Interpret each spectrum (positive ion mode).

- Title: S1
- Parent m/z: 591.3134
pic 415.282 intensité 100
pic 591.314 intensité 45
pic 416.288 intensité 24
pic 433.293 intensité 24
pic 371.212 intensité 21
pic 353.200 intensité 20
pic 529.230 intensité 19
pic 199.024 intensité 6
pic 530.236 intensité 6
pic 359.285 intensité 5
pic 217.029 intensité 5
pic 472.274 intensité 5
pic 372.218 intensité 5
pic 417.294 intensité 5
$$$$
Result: C30H48NaO10+; most likely C30H48O10 as [M+Na]+. No structure assigned. Class: Steroids and steroid derivatives. Eluted at 312 s.
Candidates for C30H48O10 [M+Na]+, with the chance of each: chenodeoxycholoyl-24-O-(beta-glucuronate), CC(CCC(=O)OC1OC(C(=O)O)C(O)C(O)C1O)C1CCC2C3C(O)CC4CC(O)CCC4(C)C3CCC12C 0.09; deoxycholic acid 3-glucuronide, CC(CCC(=O)O)C1CCC2C3CCC4CC(OC5OC(C(=O)O)C(O)C(O)C5O)CCC4(C)C3CC(O)C12C 0.05; deoxycholoyl-24-O-(beta-glucuronate), CC(CCC(=O)OC1OC(C(=O)O)C(O)C(O)C1O)C1CCC2C3CCC4CC(O)CCC4(C)C3CC(O)C12C 0.05; hyodeoxycholoyl-24-O-(beta-glucuronate), CC(CCC(=O)OC1OC(C(=O)O)C(O)C(O)C1O)C1CCC2C3CC(O)C4CC(O)CCC4(C)C3CCC12C 0.03; something else 0.78
Annotated peaks: 199.024 C8H7O6+; 415.282 C24H40NaO4+; 433.293 C24H42NaO5+; 591.314 C30H48NaO10+ (precursor)

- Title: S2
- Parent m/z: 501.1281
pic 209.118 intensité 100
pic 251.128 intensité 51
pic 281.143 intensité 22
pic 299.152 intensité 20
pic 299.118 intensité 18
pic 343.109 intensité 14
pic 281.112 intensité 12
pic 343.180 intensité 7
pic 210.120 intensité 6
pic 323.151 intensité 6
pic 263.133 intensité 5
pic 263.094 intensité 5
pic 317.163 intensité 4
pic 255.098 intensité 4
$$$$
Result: Candidate ion formulas, none certain: C19H25N4O10S+ (score 0.26, explains 93%). Eluted at 285 s.

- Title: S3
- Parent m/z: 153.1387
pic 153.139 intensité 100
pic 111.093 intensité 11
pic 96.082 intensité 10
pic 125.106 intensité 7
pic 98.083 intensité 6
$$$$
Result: Ion formula C9H17N2+; adduct and structure open. This scan alone may not settle the call. Eluted at 605 s.

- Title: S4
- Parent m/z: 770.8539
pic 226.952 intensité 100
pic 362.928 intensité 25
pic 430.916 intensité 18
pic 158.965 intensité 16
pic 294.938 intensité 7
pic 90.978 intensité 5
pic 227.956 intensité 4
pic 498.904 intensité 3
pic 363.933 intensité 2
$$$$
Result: Reads as salt cluster ion (C11H7O18F6Na10+). This scan alone may not settle the call. Eluted at 731 s.

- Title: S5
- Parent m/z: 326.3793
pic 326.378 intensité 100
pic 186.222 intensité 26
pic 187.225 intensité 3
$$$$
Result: Tentatively Didecyl-dimethylammonium, CCCCCCCCCC[N+](C)(C)CCCCCCCCCC or a related isomer (C22H48N, [M]+). Class: Organonitrogen compounds. This scan alone may not settle the call. Eluted at 455 s.
Candidates for C22H48N [M]+, with the chance of each: Didecyl-dimethylammonium, CCCCCCCCCC[N+](C)(C)CCCCCCCCCC 0.64; dimethyl-bis(8-methylnonyl)azanium, CC(C)CCCCCCC[N+](C)(C)CCCCCCCC(C)C 0.03; something else 0.33
Annotated peaks: 186.222 C12H28N+; 326.378 C22H48N+ (precursor)

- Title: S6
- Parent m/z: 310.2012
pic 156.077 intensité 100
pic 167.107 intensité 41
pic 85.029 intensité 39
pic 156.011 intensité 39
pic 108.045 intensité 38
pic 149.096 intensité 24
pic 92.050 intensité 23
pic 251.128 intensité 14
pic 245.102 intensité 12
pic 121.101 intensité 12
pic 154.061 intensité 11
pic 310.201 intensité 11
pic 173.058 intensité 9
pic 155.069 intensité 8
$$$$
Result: Ion formula C17H28NO4+; adduct and structure open. This scan alone may not settle the call. Eluted at 231 s.
Annotated peaks: 85.029 C4H5O2+; 92.050 C6H6N+; 108.045 C6H6NO+; 121.101 C9H13+; 149.096 C10H13O+; 167.107 C10H15O2+; 251.128 C14H19O4+; 310.201 C17H28NO4+ (precursor)

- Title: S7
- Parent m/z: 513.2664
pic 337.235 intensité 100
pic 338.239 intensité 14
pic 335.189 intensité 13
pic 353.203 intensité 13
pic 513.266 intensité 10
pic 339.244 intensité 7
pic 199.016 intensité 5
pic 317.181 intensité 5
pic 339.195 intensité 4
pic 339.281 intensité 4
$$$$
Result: C24H42NaO10+; most likely C24H42O10 as [M+Na]+. No structure assigned. This scan alone may not settle the call. Eluted at 311 s.
Candidates for C24H42O10 [M+Na]+, with the chance of each: 10-Hydroxy-octadec-12Z-enoate-9-glucuronide, CCCCCC=CCC(O)C(CCCCCCCC(=O)O)OC1OC(C(=O)O)C(O)C(O)C1O 0.06; 9-Hydroxy-10-O-glucuronoside-12Z-octadecenoate, CCCCCC=CCC(OC1OC(C(=O)O)C(O)C(O)C1O)C(O)CCCCCCCC(=O)O 0.05; 12-Hydroxy-13-O-glucuronoside-octadec-9Z-enoate, CCCCCC(O)C(CC=CCCCCCCCC(=O)O)OC1OC(C(=O)O)C(O)C(O)C1O 0.04; 12-O-Glucuronoside-13-hydroxyoctadec-9Z-enoate, CCCCCC(OC1OC(C(=O)O)C(O)C(O)C1O)C(O)CC=CCCCCCCCC(=O)O 0.04; something else 0.81
Annotated peaks: 337.235 C18H34NaO4+; 339.195 C22H27O3+; 513.266 C24H42NaO10+ (precursor)

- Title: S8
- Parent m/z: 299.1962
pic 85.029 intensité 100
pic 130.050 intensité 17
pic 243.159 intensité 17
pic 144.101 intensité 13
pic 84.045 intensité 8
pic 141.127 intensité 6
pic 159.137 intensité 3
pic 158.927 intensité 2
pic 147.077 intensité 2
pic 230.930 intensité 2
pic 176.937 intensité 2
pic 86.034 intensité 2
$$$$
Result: C15H27N2O4+; most likely C15H26N2O4 as [M+H]+. No structure assigned. This scan alone may not settle the call. Eluted at 265 s.
Annotated peaks: 84.045 C4H6NO+; 85.029 C4H5O2+; 130.050 C5H8NO3+; 141.127 C9H17O+; 144.101 C7H14NO2+; 243.159 C13H23O4+

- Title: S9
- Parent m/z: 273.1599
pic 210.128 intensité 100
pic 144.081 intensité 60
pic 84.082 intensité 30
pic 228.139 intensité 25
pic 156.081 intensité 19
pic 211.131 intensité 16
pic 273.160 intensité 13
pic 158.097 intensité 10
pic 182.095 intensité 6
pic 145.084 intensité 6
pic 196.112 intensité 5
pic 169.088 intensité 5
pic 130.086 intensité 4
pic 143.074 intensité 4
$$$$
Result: Tentative composition C16H21N2O2+. This scan alone may not settle the call. Eluted at 235 s.
Annotated peaks: 130.086 C6H12NO2+; 144.081 C10H10N+; 156.081 C11H10N+; 158.097 C11H12N+; 196.112 C14H14N+; 210.128 C15H16N+; 228.139 C15H18NO+; 273.160 C16H21N2O2+ (precursor)

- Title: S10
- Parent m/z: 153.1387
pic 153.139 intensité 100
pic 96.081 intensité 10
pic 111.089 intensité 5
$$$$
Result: Ion formula C9H17N2+; adduct and structure open. This scan alone may not settle the call. Eluted at 666 s.
Annotated peaks: 96.081 C6H10N+; 153.139 C9H17N2+ (precursor)

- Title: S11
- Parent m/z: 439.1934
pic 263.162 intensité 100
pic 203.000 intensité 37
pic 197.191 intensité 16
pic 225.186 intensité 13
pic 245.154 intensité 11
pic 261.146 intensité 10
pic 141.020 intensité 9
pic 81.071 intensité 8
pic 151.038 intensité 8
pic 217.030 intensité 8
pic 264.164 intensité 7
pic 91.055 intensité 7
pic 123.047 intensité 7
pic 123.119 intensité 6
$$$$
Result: Tentative composition C20H32NaO9+. Eluted at 271 s.
Annotated peaks: 91.055 C7H7+; 151.038 C8H7O3+; 225.186 C14H25O2+; 245.154 C16H21O2+; 261.146 C14H22NaO3+; 263.162 C14H24NaO3+

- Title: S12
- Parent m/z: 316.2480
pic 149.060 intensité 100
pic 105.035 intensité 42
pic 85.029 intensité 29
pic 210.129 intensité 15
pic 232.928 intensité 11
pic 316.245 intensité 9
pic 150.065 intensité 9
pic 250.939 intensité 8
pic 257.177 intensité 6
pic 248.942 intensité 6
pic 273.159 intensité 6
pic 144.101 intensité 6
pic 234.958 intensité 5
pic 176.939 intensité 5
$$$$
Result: Ion formula C17H34NO4+; adduct and structure open. This scan alone may not settle the call. Eluted at 296 s.
Annotated peaks: 85.029 C4H5O2+; 149.060 C9H9O2+; 316.245 C17H34NO4+ (precursor)

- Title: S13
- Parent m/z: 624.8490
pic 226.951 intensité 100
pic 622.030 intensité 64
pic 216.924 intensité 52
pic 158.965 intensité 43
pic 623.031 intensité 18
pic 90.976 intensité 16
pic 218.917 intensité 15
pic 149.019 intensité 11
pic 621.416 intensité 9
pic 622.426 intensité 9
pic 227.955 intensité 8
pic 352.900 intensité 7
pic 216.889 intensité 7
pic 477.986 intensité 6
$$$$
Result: Reads as inorganic or metal-containing ion. Eluted at 629 s.

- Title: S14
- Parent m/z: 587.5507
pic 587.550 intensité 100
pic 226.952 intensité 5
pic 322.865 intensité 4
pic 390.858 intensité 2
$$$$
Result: Reads as inorganic or metal-containing ion. This scan alone may not settle the call. Eluted at 587 s.

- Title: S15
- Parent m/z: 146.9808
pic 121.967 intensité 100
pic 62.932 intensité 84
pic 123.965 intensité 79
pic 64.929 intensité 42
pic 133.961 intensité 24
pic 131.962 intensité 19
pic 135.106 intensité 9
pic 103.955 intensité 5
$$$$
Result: Reads as inorganic or metal-containing ion. Eluted at 730 s.

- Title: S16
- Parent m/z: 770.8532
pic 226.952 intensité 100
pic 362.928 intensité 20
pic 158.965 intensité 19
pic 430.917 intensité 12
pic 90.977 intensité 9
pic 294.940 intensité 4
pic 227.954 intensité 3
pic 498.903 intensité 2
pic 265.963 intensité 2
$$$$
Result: Reads as salt cluster ion (C11H7O18F6Na10+). This scan alone may not settle the call. Eluted at 646 s.

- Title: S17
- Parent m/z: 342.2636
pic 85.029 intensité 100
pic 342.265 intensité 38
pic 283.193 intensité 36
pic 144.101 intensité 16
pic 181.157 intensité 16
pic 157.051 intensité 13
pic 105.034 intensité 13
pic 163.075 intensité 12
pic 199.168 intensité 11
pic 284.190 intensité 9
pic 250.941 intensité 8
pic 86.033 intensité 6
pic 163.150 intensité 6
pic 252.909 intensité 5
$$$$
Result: Ion formula C19H36NO4+; adduct and structure open. This scan alone may not settle the call. Eluted at 315 s.
Annotated peaks: 85.029 C4H5O2+; 105.034 C7H5O+; 163.075 C10H11O2+; 342.265 C19H36NO4+ (precursor)

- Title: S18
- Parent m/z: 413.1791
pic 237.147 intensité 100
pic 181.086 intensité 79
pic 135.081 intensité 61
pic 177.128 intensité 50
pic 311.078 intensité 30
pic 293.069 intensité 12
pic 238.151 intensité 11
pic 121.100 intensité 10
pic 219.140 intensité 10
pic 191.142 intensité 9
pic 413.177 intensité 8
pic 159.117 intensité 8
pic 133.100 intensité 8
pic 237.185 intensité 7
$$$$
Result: Tentative composition C18H30NaO9+. Another ion of the same compound would help confirm this. Eluted at 256 s.
Annotated peaks: 135.081 C9H11O+; 159.117 C12H15+; 177.128 C12H17O+; 181.086 C10H13O3+; 237.147 C12H22NaO3+; 237.185 C15H25O2+; 413.177 C18H30NaO9+ (precursor)

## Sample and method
Organism: Homo sapiens
Acquired on: impact
Study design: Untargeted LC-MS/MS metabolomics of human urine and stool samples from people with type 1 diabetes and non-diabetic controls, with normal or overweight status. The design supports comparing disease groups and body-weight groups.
Sample metadata: clinical group: non-type 1 diabetes; method: C18 RP-UHPLC, positive mode, Bruker Maxis Impact; material: Urine
Project: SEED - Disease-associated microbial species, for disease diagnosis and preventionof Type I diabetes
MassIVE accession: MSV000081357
